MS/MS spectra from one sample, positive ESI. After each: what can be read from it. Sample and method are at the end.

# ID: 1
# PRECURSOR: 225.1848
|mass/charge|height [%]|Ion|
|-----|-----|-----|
|95.084|100|C7H11+|
|207.174|96|C14H23O+|
|179.178|82|C13H23+|
|81.068|50||
|189.164|43||
|225.183|40|precursor|
|123.116|40|C9H15+|
|121.100|29|C9H13+|
|109.098|27||
|208.172|15||
|137.093|14||
|180.178|14||
|137.131|14||
|97.099|10||
|82.072|8||
|109.059|8||
|135.114|8||
|147.113|8||
|83.085|7|C6H11+|
|96.088|7||
|107.085|7|C8H11+|
|84.087|7||
$$$$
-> Ion formula C14H25O2+; adduct and structure open. This scan alone may not settle the call. (p = 0.97). Elutes at 333 s.

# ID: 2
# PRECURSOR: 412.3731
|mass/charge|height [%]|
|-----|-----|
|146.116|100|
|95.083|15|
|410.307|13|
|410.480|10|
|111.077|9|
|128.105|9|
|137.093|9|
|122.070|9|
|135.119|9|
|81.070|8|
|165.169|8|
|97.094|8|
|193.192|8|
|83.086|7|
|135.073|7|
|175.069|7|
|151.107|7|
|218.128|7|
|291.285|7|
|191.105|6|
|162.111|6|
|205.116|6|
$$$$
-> Small ions: 151.107 C5H15N2O3+, 122.070 C6H8N3+, 81.070 C6H9+. Elutes at 507 s.

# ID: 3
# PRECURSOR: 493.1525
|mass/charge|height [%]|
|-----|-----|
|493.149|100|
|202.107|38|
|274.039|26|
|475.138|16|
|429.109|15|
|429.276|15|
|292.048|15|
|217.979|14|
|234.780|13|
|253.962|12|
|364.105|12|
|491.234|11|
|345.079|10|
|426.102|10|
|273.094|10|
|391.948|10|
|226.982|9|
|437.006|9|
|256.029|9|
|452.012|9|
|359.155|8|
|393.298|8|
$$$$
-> Unassigned. Elutes at 58 s.

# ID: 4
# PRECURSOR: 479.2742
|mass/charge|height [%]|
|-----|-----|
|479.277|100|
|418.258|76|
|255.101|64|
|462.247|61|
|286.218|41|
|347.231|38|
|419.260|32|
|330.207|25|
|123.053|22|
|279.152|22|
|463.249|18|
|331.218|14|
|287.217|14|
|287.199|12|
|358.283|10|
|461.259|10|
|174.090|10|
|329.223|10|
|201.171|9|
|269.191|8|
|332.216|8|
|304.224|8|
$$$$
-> Losses from the precursor: NH3 to 462.247, C5H8O4 to 347.231. Elutes at 265 s.

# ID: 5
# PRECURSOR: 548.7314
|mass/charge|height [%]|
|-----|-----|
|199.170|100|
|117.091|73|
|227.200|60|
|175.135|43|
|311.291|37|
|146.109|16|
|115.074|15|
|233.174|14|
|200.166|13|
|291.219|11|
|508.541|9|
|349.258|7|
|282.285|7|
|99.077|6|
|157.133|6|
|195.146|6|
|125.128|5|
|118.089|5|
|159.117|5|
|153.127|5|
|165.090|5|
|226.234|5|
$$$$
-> Small ions: 157.133 C8H17N2O+, 117.091 C6H13O2+. Elutes at 525 s.

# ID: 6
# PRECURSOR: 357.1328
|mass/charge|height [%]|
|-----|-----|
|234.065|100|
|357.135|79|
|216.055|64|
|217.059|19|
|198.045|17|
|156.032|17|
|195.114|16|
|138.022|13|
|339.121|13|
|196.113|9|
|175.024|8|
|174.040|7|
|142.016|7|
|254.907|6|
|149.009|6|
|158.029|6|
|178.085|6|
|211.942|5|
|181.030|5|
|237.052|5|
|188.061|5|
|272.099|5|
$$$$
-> Losses from the precursor: H2O to 339.121. Elutes at 45 s.

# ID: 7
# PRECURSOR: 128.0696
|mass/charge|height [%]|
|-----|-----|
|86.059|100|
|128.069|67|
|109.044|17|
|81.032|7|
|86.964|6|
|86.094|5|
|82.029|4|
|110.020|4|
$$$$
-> Losses from the precursor: C2H2O to 86.059. Small ions: 86.059 C4H8NO+. Elutes at 32 s.

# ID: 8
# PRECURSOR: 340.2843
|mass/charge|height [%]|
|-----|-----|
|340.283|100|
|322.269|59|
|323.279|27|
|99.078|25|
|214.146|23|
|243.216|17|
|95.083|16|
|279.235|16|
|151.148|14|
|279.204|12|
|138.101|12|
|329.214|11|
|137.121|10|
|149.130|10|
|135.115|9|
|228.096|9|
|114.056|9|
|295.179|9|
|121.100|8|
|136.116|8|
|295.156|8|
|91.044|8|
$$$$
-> Ion formula C20H38NO3+; adduct and structure open. Elutes at 331 s.

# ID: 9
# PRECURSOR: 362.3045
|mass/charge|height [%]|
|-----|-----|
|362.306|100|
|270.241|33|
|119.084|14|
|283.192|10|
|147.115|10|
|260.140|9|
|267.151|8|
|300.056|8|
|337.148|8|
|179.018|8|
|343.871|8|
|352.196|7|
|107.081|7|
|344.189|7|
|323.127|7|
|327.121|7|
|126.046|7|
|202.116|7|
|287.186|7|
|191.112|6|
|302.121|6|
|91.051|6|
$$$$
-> Best ion formula, uncertain: C23H40NO2+. Elutes at 290 s.

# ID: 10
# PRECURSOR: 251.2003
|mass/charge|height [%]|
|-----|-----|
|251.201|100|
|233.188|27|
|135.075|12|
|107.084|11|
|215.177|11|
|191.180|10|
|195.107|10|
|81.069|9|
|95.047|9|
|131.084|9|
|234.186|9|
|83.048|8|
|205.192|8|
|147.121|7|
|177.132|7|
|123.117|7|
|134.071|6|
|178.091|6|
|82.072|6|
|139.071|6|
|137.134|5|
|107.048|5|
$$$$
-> Losses from the precursor: H2O to 233.188. Small ions: 81.069 C6H9+. Elutes at 316 s.

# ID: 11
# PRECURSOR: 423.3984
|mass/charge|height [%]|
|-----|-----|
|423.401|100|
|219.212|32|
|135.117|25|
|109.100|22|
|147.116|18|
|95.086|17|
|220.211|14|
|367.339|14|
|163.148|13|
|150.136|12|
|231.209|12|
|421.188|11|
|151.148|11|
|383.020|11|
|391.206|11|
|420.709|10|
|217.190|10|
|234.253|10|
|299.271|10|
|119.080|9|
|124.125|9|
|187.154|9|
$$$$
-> Small ions: 163.148 C12H19+, 147.116 C11H15+. Elutes at 623 s.

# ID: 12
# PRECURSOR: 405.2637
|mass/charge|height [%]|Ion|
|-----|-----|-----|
|351.231|100|C24H31O2+|
|133.085|72||
|369.243|58|C24H33O3+|
|405.262|57|precursor|
|387.255|52||
|89.059|46||
|102.068|44||
|177.110|39||
|80.055|33||
|124.080|28||
|333.219|22|C24H29O+|
|352.241|17||
|334.224|14||
|111.074|14||
|370.242|13||
|146.093|13||
|185.131|11|C14H17+|
|323.238|11||
|155.093|11||
|157.101|11|C12H13+|
|209.135|11||
|199.124|10||
$$$$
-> C24H37O5+; most likely C24H36O5 as [M+H]+. No structure assigned. Likely class: Steroids and steroid derivatives. (p = 0.73). Elutes at 217 s.
Ranked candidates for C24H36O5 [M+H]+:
0.14 3alpha,12alpha-Dihydroxy-6-oxo-5beta-chol-7-en-24-oic Acid, CC(CCC(=O)O)C1CCC2C3=CC(=O)C4CC(O)CCC4(C)C3CC(O)C21C
0.10 CC(CCC(=O)O)C1CC(=O)C2=C3CCC4CC(O)CCC4(C)C3CC(O)C21C
0.05 3alpha-Hydroxy-1,7-dioxo-5beta-cholan-24-oic Acid, CC(CCC(=O)O)C1CCC2C3C(=O)CC4CC(O)CC(=O)C4(C)C3CCC12C
0.71 not listed

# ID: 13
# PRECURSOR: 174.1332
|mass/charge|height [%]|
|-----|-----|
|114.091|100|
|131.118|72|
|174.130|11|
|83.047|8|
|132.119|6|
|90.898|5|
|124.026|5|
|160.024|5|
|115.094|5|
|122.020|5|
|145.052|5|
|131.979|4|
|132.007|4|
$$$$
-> Small ions: 131.118 C6H15N2O+. Elutes at 36 s.

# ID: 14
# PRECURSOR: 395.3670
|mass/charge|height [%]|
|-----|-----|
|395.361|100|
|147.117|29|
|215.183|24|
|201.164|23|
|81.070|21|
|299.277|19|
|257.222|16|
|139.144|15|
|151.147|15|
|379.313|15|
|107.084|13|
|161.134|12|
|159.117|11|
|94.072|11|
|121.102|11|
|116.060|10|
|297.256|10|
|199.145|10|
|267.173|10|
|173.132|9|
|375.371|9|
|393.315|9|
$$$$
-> Small ions: 173.132 C13H17+, 81.070 C6H9+. Elutes at 471 s.

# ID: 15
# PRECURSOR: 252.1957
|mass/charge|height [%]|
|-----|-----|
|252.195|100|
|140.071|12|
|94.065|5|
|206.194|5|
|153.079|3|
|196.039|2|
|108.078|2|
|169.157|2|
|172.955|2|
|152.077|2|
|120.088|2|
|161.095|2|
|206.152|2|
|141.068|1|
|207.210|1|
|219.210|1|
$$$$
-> Ion formula C15H26NO2+; adduct and structure open. Elutes at 365 s.

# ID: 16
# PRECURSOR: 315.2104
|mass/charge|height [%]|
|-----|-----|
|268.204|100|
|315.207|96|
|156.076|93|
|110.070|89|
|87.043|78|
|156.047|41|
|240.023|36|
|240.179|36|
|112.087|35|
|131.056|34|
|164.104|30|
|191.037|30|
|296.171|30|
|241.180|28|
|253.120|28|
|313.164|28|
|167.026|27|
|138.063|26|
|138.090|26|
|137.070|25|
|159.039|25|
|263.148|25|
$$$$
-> Small ions: 112.087 C5H10N3+. Elutes at 120 s.

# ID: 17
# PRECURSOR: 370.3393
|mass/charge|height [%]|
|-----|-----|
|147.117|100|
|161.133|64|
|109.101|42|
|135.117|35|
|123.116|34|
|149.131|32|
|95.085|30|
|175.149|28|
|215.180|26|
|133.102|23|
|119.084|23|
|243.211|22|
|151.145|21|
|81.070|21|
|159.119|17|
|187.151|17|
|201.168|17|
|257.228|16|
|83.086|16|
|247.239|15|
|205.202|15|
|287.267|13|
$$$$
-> Small ions: 135.117 C10H15+, 123.116 C9H15+, 109.101 C8H13+, 95.085 C7H11+, 83.086 C6H11+, 81.070 C6H9+. Elutes at 579 s.

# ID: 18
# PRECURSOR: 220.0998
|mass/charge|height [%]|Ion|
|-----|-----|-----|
|150.058|100|C5H12NO2S+|
|104.052|72|C4H10NS+|
|172.098|41||
|220.100|38|precursor|
|174.092|30||
|133.029|12||
|126.089|11||
|202.089|11|C9H16NO2S+|
|173.099|10||
|175.096|8||
|142.057|5||
|91.052|4||
|102.053|4||
|151.072|4||
|162.112|4||
|132.056|4||
|204.994|4||
|171.034|3||
|155.997|3||
|202.136|3||
|104.030|3||
|151.046|3||
$$$$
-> Best ion formula, uncertain: C9H18NO3S+. This spectrum alone may not be enough to confirm it. (p = 0.59). Elutes at 162 s.
Ranked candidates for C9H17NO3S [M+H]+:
0.30 Met-C4:0, CCCC(=O)NC(CCSC)C(=O)O
0.70 not listed

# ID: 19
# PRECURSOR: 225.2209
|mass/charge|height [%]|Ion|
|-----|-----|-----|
|225.221|100|precursor|
|141.127|43|C9H17O+|
|109.101|14|C8H13+|
|81.071|13||
|133.875|7||
|191.178|6|C14H23+|
|218.033|6||
|151.154|5||
|203.975|4||
|123.122|4||
|157.154|4||
|207.215|4||
|184.202|4||
|97.094|4||
|95.083|2||
|114.092|2||
|142.136|2||
$$$$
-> Best ion formula, uncertain: C15H29O+. (p = 0.79). Elutes at 356 s.
Ranked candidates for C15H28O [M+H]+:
0.10 3,7,11-trimethyldodeca-6,10-dien-3-ol, CCC(C)(O)CCC=C(C)CCC=C(C)C
0.07 pentadec-14-en-2-one, C=CCCCCCCCCCCCC(C)=O
0.06 Pentadec-8-en-2-one, CCCCCCC=CCCCCCC(C)=O
0.77 not listed

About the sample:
Organism: Homo sapiens
Instrument: maXis impact HD
Material: stool (fecal swab)
Method: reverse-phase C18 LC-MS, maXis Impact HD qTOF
Extract: 90% ethanol-water
Study: American Gut Phase 1 - Metabolomics
